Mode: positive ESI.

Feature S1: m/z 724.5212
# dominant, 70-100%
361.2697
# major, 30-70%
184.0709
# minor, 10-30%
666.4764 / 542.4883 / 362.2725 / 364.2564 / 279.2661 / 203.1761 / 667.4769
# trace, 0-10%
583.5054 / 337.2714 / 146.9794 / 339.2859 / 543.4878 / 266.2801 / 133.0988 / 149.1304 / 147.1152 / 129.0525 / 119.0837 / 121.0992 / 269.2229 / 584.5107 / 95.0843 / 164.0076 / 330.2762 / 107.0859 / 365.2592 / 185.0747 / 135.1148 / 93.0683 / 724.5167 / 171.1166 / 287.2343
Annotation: Ion formula C41H75NO7P+; adduct and structure open. This scan alone may not settle the call. Some main peaks are unassigned, so the spectrum may be mixed. It comes off at 515 s.

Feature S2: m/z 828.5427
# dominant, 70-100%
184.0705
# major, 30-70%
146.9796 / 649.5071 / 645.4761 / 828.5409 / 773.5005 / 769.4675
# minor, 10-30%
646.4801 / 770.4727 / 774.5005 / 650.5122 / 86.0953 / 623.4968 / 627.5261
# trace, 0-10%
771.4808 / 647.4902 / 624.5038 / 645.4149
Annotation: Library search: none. No formula scored well. Mass differences fit C3H9N to 769.4675. Low-mass fragments fit 86.0953 C5H12N+. It comes off at 518 s.

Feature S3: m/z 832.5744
# dominant, 70-100%
184.0705 / 832.5734 [C46H84NNaO8P+ (precursor)]
# major, 30-70%
649.5099 / 773.5013 [C43H75NaO8P+ (C3H9N lost)] / 146.9794
# minor, 10-30%
774.5044 / 650.5110 / 627.5277 / 829.5458
# trace, 0-10%
646.4819 / 86.0963 [C5H12N+] / 651.5182 / 770.4744 / 775.5048 / 645.4761 / 185.0732 / 341.3031 [C21H41O3+] / 769.4726 / 628.5311
Annotation: Tentative composition C46H84NNaO8P+. It comes off at 523 s.

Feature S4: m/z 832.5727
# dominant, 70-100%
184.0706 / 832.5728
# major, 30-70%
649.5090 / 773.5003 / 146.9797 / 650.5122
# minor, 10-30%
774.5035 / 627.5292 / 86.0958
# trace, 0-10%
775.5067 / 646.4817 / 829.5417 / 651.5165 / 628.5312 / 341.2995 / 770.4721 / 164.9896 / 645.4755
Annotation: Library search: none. No formula scored well. Mass differences fit C3H9N to 773.5003. Low-mass fragments fit 86.0958 C5H12N+. It comes off at 525 s.

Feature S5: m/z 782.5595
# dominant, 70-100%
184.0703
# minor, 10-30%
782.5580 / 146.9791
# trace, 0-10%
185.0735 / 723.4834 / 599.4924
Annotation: Tentative composition C44H81NO8P+. It comes off at 527 s.

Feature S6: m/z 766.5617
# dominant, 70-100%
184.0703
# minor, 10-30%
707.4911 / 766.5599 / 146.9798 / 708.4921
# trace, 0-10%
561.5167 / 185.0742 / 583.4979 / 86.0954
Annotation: Tentative composition C40H81NO10P+. This scan alone may not settle the call. It comes off at 528 s.

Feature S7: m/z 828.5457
# dominant, 70-100%
649.5076 / 773.4982 / 184.0702 / 146.9791
# major, 30-70%
650.5112
# minor, 10-30%
774.5022 / 627.5258 / 828.5390 / 645.4766 / 769.4707 [C43H71NaO8P+ (C3H9N lost)] / 86.0957 [C5H12N+]
# trace, 0-10%
770.4681 [C42H70NNaO8P+ (C4H10 lost)] / 628.5280 / 647.4936 / 341.2998 / 757.5458 / 646.4771 / 164.9901 / 771.4778 / 489.2301
Annotation: Tentative composition C46H80NNaO8P+. It comes off at 531 s.

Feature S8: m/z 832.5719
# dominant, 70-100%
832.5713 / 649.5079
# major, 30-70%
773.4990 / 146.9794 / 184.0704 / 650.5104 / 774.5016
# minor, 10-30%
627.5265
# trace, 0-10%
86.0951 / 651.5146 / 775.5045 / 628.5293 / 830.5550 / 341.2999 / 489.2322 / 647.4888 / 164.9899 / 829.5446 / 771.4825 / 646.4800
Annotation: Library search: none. No formula scored well. Mass differences fit C3H9N to 773.4990. Low-mass fragments fit 86.0951 C5H12N+. It comes off at 534 s.

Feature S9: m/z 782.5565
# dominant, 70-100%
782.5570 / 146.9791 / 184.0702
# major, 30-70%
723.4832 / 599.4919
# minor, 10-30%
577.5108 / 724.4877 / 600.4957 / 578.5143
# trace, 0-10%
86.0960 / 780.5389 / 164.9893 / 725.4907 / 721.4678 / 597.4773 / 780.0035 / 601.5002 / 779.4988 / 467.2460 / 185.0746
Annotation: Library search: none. No formula scored well. Mass differences fit C3H9N to 723.4832. Low-mass fragments fit 86.0960 C5H12N+. It comes off at 535 s.

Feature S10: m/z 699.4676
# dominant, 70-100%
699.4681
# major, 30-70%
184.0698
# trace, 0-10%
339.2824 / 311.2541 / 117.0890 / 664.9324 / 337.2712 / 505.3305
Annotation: Tentative composition C37H68N2O8P+. This scan alone may not settle the call. It comes off at 535 s.

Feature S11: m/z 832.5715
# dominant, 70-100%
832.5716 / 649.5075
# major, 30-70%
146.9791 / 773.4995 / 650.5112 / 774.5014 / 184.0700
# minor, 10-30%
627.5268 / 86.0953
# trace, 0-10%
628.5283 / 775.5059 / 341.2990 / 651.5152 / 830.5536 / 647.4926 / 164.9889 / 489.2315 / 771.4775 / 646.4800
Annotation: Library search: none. No formula scored well. Mass differences fit C3H9N to 773.4995. Low-mass fragments fit 86.0953 C5H12N+. Often a marker: 86.0953 (leucine or isoleucine immonium); isomers are possible. It comes off at 536 s.

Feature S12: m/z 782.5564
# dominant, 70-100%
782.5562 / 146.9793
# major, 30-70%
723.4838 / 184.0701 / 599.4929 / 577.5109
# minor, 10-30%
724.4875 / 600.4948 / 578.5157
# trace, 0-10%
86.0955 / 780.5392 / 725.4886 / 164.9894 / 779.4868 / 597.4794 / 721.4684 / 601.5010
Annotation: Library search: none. No formula scored well. Mass differences fit C3H9N to 723.4838. Low-mass fragments fit 86.0955 C5H12N+. It comes off at 536 s.

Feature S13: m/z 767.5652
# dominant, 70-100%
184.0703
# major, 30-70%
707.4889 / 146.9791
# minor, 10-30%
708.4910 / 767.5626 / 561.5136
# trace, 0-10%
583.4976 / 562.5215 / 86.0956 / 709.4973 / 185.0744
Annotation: Tentative composition C40H81NO10P+. The selected precursor is its M+1 isotope peak. It comes off at 537 s.

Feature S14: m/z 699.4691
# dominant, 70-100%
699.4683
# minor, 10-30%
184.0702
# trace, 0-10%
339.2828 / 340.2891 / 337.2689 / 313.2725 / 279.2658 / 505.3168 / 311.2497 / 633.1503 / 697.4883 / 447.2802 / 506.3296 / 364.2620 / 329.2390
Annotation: Tentative composition C37H68N2O8P+. This scan alone may not settle the call. It comes off at 538 s.

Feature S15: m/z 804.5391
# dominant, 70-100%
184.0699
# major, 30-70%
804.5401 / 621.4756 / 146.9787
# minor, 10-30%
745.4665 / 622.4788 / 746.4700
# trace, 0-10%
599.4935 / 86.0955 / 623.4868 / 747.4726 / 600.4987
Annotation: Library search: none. No formula scored well. Mass differences fit C3H9N to 745.4665. Low-mass fragments fit 86.0955 C5H12N+. It comes off at 544 s.

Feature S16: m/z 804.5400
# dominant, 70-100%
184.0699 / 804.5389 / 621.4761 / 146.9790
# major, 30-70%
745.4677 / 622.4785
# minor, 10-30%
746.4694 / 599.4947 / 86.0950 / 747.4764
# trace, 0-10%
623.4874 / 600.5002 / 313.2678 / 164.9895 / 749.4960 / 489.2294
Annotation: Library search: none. No formula scored well. Mass differences fit C3H9N to 745.4677. Low-mass fragments fit 86.0950 C5H12N+. It comes off at 546 s.

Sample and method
Organism or sample type: Mus musculus
Acquired on: impact
Preparation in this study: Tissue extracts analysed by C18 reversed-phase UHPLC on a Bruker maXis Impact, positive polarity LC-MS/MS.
Sample metadata: material: vagina; method: C18 RP-UHPLC positive maXis Impact
Tags: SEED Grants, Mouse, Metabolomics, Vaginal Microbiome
